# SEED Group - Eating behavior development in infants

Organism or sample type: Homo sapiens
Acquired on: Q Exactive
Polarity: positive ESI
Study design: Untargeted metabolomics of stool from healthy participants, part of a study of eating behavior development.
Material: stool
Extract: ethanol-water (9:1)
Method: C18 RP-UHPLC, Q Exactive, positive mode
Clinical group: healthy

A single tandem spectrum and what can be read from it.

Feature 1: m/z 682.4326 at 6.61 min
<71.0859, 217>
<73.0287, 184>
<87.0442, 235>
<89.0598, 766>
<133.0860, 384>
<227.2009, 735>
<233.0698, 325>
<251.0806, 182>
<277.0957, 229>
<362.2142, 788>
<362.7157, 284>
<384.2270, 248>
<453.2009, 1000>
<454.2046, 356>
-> Small ions: 89.0598 C4H9O2+, 87.0442 C4H7O2+, 73.0287 C3H5O2+, 71.0859 C5H11+. Often a marker: 89.0598 (polyethylene glycol unit); isomers are possible. Formula: undetermined. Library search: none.
